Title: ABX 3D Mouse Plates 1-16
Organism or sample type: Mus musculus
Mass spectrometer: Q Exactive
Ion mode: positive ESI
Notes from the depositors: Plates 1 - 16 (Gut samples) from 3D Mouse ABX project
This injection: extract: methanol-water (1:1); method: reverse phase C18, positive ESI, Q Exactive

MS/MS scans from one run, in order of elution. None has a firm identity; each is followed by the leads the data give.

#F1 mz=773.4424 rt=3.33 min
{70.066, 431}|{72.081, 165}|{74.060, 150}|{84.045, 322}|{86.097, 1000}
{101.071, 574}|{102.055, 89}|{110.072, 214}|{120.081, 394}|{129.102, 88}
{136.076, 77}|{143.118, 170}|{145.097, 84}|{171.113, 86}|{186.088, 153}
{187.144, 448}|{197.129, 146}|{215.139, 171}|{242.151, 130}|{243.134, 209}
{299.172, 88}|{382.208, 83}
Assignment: By mass alone: 171.113 C8H15N2O2+, 145.097 C6H13N2O2+, 143.118 C7H15N2O+, 136.076 C8H10NO+, 129.102 C6H13N2O+, 120.081 C8H10N+, 102.055 C4H8NO2+, 101.071 C4H9N2O+, 86.097 C5H12N+, 84.045 C4H6NO+, 74.060 C3H8NO+, 72.081 C4H10N+, 70.066 C4H8N+. Often a marker: 120.081 (phenylalanine immonium), 86.097 (leucine or isoleucine immonium), 84.045 (glutamate or glutamine fragment); isomers are possible.

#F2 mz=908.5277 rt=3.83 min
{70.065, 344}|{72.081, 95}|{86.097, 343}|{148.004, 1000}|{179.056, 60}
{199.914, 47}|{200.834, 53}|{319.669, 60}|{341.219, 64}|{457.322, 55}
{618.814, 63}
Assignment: By mass alone: 86.097 C5H12N+, 72.081 C4H10N+, 70.065 C4H8N+. Often a marker: 86.097 (leucine or isoleucine immonium), 70.065 (proline immonium); isomers are possible.

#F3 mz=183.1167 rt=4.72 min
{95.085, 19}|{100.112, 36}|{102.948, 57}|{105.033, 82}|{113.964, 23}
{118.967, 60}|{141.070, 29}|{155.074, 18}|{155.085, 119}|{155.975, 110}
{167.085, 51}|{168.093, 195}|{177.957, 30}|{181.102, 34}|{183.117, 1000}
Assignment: Ion formula C14H15+; adduct and structure open. A better scan would help confirm this.

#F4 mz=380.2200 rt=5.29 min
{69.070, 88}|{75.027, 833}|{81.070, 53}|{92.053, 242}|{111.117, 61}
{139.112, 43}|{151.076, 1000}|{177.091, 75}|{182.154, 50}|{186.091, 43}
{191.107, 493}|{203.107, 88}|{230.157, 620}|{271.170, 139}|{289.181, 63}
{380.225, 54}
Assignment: By mass alone: 111.117 C8H15+, 81.070 C6H9+, 69.070 C5H9+.

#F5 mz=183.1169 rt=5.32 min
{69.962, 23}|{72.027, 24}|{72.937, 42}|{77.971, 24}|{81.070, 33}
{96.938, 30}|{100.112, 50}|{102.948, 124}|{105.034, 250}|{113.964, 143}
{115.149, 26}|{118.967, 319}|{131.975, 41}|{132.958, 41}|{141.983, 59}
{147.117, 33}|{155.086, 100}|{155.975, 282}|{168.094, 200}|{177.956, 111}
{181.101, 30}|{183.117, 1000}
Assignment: Tentative composition C14H15+. May be an in-source fragment.
